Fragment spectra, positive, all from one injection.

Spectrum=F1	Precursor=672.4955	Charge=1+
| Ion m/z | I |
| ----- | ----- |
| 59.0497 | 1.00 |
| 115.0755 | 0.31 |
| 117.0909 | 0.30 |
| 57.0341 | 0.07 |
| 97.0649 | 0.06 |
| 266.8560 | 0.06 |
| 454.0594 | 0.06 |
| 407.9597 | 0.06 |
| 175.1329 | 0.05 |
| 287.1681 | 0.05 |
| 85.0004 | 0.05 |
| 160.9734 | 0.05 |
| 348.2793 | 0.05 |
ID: Tentative formulas, best first: C39H66N3O6+ 0.10. By mass alone: 59.0497 C3H7O+, 57.0341 C3H5O+. Eluted at 3.8 min.

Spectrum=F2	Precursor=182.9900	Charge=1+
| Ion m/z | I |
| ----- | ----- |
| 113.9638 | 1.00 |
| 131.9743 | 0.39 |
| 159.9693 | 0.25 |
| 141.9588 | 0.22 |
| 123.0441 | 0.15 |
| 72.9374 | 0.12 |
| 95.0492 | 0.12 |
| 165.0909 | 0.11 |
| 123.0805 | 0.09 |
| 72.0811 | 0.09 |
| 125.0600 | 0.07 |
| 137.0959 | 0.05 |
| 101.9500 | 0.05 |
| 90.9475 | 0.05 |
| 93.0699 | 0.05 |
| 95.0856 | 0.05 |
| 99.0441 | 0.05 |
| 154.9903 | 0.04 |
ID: Likely inorganic or metal-containing ion. A better scan would help confirm this. (p = 0.78). Eluted at 3.0 min.

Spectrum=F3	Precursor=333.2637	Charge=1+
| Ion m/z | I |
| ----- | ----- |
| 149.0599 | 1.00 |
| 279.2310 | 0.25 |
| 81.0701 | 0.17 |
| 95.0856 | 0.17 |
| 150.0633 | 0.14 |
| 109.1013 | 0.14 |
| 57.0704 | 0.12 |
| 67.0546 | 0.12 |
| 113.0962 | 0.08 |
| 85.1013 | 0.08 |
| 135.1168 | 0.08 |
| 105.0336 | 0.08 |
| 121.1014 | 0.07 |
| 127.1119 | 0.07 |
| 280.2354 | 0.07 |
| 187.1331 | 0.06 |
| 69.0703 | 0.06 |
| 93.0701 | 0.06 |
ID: The ion is C18H37O5+. Eluted at 3.4 min.

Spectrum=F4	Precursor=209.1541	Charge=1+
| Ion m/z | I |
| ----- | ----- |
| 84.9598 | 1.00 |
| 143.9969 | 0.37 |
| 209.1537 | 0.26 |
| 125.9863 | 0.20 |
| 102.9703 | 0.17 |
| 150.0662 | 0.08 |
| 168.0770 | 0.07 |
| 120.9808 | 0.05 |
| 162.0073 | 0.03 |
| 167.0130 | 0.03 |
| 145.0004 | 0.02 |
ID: The ion is C13H21O2+. A better scan would help confirm this. Much of the strong signal is not assigned to this ion. Eluted at 3.4 min.

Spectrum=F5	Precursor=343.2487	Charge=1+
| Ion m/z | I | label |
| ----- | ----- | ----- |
| 163.0755 | 1.00 | C10H11O2+ |
| 105.0335 | 0.69 | C7H5O+ |
| 57.0705 | 0.11 | C4H9+ |
| 164.0789 | 0.10 |  |
| 97.1012 | 0.08 | C7H13+ |
| 127.1121 | 0.07 | C8H15O+ |
| 149.0600 | 0.07 | C9H9O2+ |
| 125.0961 | 0.07 | C8H13O+ |
| 343.2483 | 0.06 | C19H35O5+ (precursor) |
| 95.0856 | 0.05 | C7H11+ |
| 55.0548 | 0.05 | C4H7+ |
| 107.0857 | 0.05 | C8H11+ |
| 109.1013 | 0.04 | C8H13+ |
| 106.0369 | 0.04 |  |
| 79.0543 | 0.04 | C6H7+ |
| 81.0700 | 0.04 | C6H9+ |
| 83.0857 | 0.02 |  |
| 89.0597 | 0.02 |  |
ID: Tentative composition C19H35O5+. (p = 0.51). Eluted at 3.8 min.

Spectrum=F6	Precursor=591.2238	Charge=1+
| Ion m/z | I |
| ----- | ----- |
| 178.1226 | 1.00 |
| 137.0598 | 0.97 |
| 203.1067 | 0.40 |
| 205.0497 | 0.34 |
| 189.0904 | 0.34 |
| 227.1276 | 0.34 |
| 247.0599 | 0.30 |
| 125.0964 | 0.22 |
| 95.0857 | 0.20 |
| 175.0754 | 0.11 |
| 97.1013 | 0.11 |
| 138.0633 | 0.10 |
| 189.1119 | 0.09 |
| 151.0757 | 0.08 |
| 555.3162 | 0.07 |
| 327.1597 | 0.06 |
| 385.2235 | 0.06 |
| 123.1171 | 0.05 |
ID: Tentative formulas, best first: C21H39N2O17+ 0.14. By mass alone: 125.0964 C8H13O+, 123.1171 C9H15+, 97.1013 C7H13+, 95.0857 C7H11+. Eluted at 3.7 min.

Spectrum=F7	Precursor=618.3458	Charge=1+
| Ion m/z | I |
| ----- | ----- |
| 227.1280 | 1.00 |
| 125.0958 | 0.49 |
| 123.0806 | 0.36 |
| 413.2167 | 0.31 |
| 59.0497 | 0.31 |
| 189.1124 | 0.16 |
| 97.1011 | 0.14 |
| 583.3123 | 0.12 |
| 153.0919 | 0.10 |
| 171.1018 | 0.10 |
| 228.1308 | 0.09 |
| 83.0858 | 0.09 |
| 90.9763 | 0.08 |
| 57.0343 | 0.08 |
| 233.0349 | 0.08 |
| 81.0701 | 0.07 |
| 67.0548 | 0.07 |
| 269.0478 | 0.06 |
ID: By mass alone: 153.0919 C9H13O2+, 97.1011 C7H13+, 83.0858 C6H11+, 81.0701 C6H9+, 67.0548 C5H7+, 59.0497 C3H7O+, 57.0343 C3H5O+. Eluted at 3.6 min.

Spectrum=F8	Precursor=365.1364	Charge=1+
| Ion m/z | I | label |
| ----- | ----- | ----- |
| 365.1364 | 1.00 | C20H22NaO5+ (precursor) |
| 193.1224 | 0.04 | C12H17O2+ |
| 256.9057 | 0.04 |  |
| 109.1011 | 0.03 | C8H13+ |
| 83.0860 | 0.03 | C6H11+ |
| 320.2592 | 0.03 |  |
| 140.0696 | 0.03 |  |
| 57.0704 | 0.03 | C4H9+ |
| 125.0952 | 0.03 | C8H13O+ |
| 71.0861 | 0.03 | C5H11+ |
| 125.0469 | 0.03 |  |
| 162.9306 | 0.02 |  |
| 96.8741 | 0.02 |  |
| 91.9670 | 0.02 |  |
| 55.0548 | 0.02 | C4H7+ |
ID: Tentative composition C20H22NaO5+. (p = 0.68). Eluted at 3.6 min.

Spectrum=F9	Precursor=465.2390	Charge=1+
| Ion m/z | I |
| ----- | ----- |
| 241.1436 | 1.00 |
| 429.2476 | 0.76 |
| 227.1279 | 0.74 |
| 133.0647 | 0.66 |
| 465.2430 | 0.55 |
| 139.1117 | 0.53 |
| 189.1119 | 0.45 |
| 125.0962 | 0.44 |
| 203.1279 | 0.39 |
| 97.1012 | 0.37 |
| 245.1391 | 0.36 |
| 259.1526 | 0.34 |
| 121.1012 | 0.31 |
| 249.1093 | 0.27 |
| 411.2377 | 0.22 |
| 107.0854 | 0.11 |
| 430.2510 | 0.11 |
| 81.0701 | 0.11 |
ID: By mass alone: 121.1012 C9H13+, 107.0854 C8H11+, 97.1012 C7H13+, 81.0701 C6H9+. Eluted at 3.2 min.

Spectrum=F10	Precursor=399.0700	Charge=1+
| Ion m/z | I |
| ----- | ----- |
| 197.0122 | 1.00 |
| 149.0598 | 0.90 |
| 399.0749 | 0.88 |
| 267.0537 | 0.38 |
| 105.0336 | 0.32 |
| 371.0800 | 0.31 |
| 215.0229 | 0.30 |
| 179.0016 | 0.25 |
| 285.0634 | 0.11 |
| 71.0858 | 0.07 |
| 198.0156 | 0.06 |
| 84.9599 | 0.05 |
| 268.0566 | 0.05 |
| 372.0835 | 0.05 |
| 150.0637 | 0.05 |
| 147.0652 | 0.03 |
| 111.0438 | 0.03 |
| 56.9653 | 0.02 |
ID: Tentative formulas, best first: C12H19N2O11S+ 0.15. By mass alone: 71.0858 C5H11+. Eluted at 3.9 min.

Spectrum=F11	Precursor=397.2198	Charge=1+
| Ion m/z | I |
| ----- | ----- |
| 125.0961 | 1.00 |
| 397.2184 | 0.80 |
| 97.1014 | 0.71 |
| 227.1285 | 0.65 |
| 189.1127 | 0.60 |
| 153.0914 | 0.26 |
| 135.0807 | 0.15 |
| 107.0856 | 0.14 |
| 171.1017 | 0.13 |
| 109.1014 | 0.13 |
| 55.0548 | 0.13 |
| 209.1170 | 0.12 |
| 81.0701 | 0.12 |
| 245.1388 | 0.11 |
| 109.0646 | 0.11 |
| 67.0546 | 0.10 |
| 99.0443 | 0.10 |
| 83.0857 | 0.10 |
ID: Tentative formulas, best first: C21H33O7+ 0.22. By mass alone: 109.1014 C8H13+, 107.0856 C8H11+, 99.0443 C5H7O2+, 97.1014 C7H13+, 83.0857 C6H11+, 81.0701 C6H9+, 67.0546 C5H7+, 55.0548 C4H7+. Eluted at 3.1 min.

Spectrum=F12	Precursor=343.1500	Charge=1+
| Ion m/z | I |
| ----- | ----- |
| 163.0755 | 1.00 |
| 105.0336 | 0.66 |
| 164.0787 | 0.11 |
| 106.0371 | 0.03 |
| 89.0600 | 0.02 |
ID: Tentative formulas, best first: C15H23N2O7+ 0.47. Eluted at 3.4 min.

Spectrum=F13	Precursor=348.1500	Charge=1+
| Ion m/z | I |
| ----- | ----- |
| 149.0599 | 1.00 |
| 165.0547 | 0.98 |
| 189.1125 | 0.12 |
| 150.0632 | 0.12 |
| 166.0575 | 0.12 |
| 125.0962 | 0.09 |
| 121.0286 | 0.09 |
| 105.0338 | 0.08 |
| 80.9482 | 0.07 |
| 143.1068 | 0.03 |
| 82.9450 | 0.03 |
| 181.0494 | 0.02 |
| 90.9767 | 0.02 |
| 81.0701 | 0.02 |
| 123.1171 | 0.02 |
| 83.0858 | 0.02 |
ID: Unassigned. Eluted at 3.4 min.

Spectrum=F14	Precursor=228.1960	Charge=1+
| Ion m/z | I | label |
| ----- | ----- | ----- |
| 95.0856 | 1.00 | C7H11+ |
| 90.9767 | 0.79 |  |
| 109.1012 | 0.73 | C8H13+ |
| 175.1482 | 0.55 | C13H19+ (2 H2O + NH3 lost) |
| 83.0857 | 0.47 | C6H11+ |
| 81.0702 | 0.41 | C6H9+ |
| 67.0546 | 0.39 | C5H7+ |
| 211.1332 | 0.34 |  |
| 97.1012 | 0.32 | C7H13+ |
| 159.0079 | 0.31 |  |
| 84.9598 | 0.30 |  |
| 193.1229 | 0.30 |  |
| 133.1013 | 0.26 | C10H13+ (C3H13NO2 lost) |
| 187.0035 | 0.22 |  |
| 177.0182 | 0.22 |  |
| 147.1165 | 0.22 | C11H15+ (C2H11NO2 lost) |
| 193.1594 | 0.22 | C13H21O+ (H2O + NH3 lost) |
| 163.9405 | 0.22 |  |
ID: Tentative composition C13H26NO2+. (p = 0.78). Eluted at 3.1 min.

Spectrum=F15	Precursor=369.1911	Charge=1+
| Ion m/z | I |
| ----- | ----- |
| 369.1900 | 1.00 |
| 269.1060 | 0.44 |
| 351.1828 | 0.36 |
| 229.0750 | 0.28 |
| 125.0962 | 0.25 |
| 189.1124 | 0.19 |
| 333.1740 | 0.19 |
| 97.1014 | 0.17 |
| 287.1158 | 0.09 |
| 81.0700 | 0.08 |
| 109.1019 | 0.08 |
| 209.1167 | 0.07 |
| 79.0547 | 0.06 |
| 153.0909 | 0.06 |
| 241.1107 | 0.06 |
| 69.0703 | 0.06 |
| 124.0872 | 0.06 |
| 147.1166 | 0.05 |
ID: By mass alone: 147.1166 C11H15+, 109.1019 C8H13+, 97.1014 C7H13+, 81.0700 C6H9+, 79.0547 C6H7+, 69.0703 C5H9+. Eluted at 3.0 min.

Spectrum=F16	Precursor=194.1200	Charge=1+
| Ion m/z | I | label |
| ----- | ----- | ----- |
| 194.1174 | 1.00 | C11H16NO2+ (precursor) |
| 135.0441 | 0.46 | C8H7O2+ (C3H9N lost) |
| 89.0599 | 0.43 |  |
| 58.0656 | 0.16 | C3H8N+ |
| 133.0858 | 0.10 |  |
| 57.0704 | 0.10 | C4H9+ |
| 81.0700 | 0.06 | C6H9+ |
| 135.1167 | 0.06 | C10H15+ (CHNO2 lost) |
| 93.0699 | 0.06 | C7H9+ |
| 149.0595 | 0.05 | C9H9O2+ (C2H7N lost) |
| 136.0475 | 0.05 |  |
| 107.0853 | 0.05 | C8H11+ (C3H5NO2 lost) |
| 107.0491 | 0.05 | C7H7O+ (C4H9NO lost) |
| 133.1013 | 0.05 | C10H13+ (CH3NO2 lost) |
| 59.0495 | 0.03 | C3H7O+ |
| 55.0548 | 0.03 | C4H7+ |
| 130.0166 | 0.03 |  |
| 95.0853 | 0.03 | C7H11+ (C4H5NO2 lost) |
ID: Likely formula C11H15NO2 ([M+H]+, ion C11H16NO2+). (p = 0.83). Eluted at 3.2 min.

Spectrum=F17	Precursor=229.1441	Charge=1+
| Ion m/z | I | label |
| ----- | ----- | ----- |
| 109.1013 | 1.00 | C8H13+ |
| 229.1437 | 0.57 | C12H21O4+ (precursor) |
| 67.0546 | 0.50 | C5H7+ |
| 84.9597 | 0.26 |  |
| 177.0181 | 0.23 |  |
| 159.0081 | 0.22 |  |
| 173.1172 | 0.21 | C9H17O3+ (C3H4O lost) |
| 187.0027 | 0.17 |  |
| 119.0855 | 0.17 | C9H11+ |
| 163.9404 | 0.16 |  |
| 110.1046 | 0.15 |  |
| 163.9654 | 0.14 |  |
| 155.1069 | 0.13 | C9H15O2+ (C3H6O2 lost) |
| 83.0857 | 0.09 | C6H11+ |
| 186.0621 | 0.08 |  |
| 187.9865 | 0.07 |  |
| 181.9504 | 0.07 |  |
| 81.0701 | 0.07 | C6H9+ |
ID: Likely formula C12H20O4 ([M+H]+, ion C12H21O4+). (p = 0.87). Eluted at 3.5 min.

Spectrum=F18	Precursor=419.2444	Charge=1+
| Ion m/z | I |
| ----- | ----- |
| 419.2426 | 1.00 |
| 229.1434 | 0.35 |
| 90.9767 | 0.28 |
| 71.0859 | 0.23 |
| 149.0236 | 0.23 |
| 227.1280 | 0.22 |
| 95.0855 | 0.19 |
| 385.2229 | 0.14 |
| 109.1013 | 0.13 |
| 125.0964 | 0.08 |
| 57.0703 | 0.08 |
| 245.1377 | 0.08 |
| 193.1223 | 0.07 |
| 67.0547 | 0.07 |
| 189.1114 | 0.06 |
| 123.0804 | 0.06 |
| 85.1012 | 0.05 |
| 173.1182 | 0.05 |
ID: By mass alone: 173.1182 C9H17O3+, 125.0964 C8H13O+, 109.1013 C8H13+, 95.0855 C7H11+, 85.1012 C6H13+, 71.0859 C5H11+, 67.0547 C5H7+, 57.0703 C4H9+. Eluted at 3.0 min.

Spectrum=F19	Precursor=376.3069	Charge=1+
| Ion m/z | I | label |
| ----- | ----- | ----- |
| 99.0441 | 1.00 | C5H7O2+ |
| 153.0915 | 0.49 | C9H13O2+ |
| 59.0497 | 0.37 | C3H7O+ |
| 135.0806 | 0.34 | C9H11O+ |
| 125.0963 | 0.32 | C8H13O+ |
| 155.1053 | 0.30 |  |
| 123.0805 | 0.29 | C8H11O+ |
| 81.0702 | 0.27 | C6H9+ |
| 97.0647 | 0.25 | C6H9O+ |
| 191.1428 | 0.24 | C13H19O+ |
| 242.9502 | 0.24 |  |
| 165.0928 | 0.23 |  |
| 85.0652 | 0.23 | C5H9O+ |
| 95.0488 | 0.23 | C6H7O+ |
| 123.1166 | 0.23 | C9H15+ |
| 244.0969 | 0.23 |  |
| 157.9064 | 0.23 |  |
| 149.0608 | 0.22 |  |
ID: Likely formula C20H38O5 ([M+NH4]+, ion C20H42NO5+). A better scan would help confirm this. (p = 0.74). Eluted at 3.0 min.

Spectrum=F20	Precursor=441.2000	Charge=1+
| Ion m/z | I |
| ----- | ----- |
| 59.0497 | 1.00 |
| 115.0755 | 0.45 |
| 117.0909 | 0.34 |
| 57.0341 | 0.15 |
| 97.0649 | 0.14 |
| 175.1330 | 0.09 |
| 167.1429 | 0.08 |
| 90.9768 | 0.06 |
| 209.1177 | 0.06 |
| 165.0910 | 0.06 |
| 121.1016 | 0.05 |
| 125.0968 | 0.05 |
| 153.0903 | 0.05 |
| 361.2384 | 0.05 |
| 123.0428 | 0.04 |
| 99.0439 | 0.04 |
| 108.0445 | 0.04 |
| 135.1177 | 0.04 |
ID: By mass alone: 121.1016 C9H13+, 59.0497 C3H7O+, 57.0341 C3H5O+. Eluted at 3.0 min.

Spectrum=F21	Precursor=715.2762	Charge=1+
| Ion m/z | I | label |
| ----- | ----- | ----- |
| 177.0548 | 1.00 | C10H9O3+ |
| 145.0284 | 0.35 | C9H5O2+ |
| 137.0596 | 0.28 | C8H9O2+ |
| 189.0908 | 0.08 | C12H13O2+ |
| 203.1063 | 0.07 | C13H15O2+ |
| 163.0756 | 0.04 |  |
| 117.0334 | 0.03 |  |
| 178.0589 | 0.03 |  |
| 171.0798 | 0.02 |  |
| 151.0755 | 0.02 |  |
| 430.7902 | 0.02 |  |
| 247.0606 | 0.02 |  |
| 315.7386 | 0.02 |  |
ID: Tentative composition C40H43O12+. (p = 0.88). Eluted at 3.7 min.

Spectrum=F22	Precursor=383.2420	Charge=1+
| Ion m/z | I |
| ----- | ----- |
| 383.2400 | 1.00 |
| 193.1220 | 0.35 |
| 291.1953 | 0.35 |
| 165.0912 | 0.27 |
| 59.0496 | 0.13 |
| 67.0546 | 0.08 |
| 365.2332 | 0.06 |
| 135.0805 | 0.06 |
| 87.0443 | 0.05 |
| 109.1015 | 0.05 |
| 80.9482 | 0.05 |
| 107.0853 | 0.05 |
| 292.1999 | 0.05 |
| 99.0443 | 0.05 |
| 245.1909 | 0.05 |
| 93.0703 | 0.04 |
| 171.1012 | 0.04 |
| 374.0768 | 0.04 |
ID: Tentative formulas, best first: C21H35O6+ 0.88. If C21H35O6+: fragments: 365.2332 C21H33O5+, 291.1953 C18H27O3+, 245.1909 C17H25O+, 193.1220 C12H17O2+, 171.1012 C9H15O3+, 165.0912 C10H13O2+, 135.0805 C9H11O+, 109.1015 C8H13+, 107.0853 C8H11+, 99.0443 C5H7O2+, 93.0703 C7H9+, 87.0443 C4H7O2+, 67.0546 C5H7+, 59.0496 C3H7O+. Precursor loses H2O to 365.2332. Eluted at 3.8 min.

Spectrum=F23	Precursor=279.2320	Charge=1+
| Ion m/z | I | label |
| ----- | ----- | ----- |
| 149.0235 | 1.00 |  |
| 80.9481 | 0.91 |  |
| 57.0704 | 0.84 | C4H9+ |
| 81.0701 | 0.43 | C6H9+ |
| 95.0857 | 0.39 | C7H11+ |
| 279.2319 | 0.37 | C18H31O2+ (precursor) |
| 127.1119 | 0.31 | C8H15O+ |
| 109.1011 | 0.29 | C8H13+ |
| 67.0546 | 0.27 | C5H7+ |
| 90.9767 | 0.26 |  |
| 83.0857 | 0.24 | C6H11+ |
| 121.1014 | 0.23 | C9H13+ |
| 133.0649 | 0.15 | C9H9O+ |
| 107.0858 | 0.12 | C8H11+ |
| 93.0699 | 0.11 | C7H9+ |
| 69.0700 | 0.10 | C5H9+ |
| 97.1012 | 0.10 | C7H13+ |
| 261.2222 | 0.09 | C18H29O+ (H2O lost) |
ID: The ion is C18H31O2+. (p = 0.99). Eluted at 3.5 min.

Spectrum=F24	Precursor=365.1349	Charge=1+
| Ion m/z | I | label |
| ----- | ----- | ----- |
| 365.1336 | 1.00 | C20H22NaO5+ (precursor) |
| 189.1117 | 0.08 | C9H17O4+ |
| 125.0963 | 0.05 | C8H13O+ |
| 146.9823 | 0.05 |  |
| 57.0705 | 0.04 | C4H9+ |
| 81.0695 | 0.04 | C6H9+ |
| 90.9766 | 0.04 |  |
| 171.1017 | 0.04 | C9H15O3+ |
| 149.0957 | 0.04 | C10H13O+ |
| 95.0857 | 0.03 | C7H11+ |
| 57.0342 | 0.03 | C3H5O+ |
| 97.1013 | 0.03 | C7H13+ |
| 105.0334 | 0.03 | C7H5O+ |
ID: Tentative composition C20H22NaO5+. A better scan would help confirm this. (p = 0.67). Eluted at 3.2 min.

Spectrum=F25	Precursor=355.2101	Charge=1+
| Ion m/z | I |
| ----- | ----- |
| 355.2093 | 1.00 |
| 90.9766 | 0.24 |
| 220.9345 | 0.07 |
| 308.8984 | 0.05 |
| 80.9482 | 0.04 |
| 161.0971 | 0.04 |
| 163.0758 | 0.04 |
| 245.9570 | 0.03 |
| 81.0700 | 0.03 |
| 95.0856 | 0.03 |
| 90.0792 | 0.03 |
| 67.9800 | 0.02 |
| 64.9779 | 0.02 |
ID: Tentative composition C19H31O6+. A better scan would help confirm this. Eluted at 3.6 min.

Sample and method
MS platform: Q Exactive
Study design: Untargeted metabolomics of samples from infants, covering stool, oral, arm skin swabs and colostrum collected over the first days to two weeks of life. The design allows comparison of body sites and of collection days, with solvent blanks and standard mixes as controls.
Run type: blank
Method: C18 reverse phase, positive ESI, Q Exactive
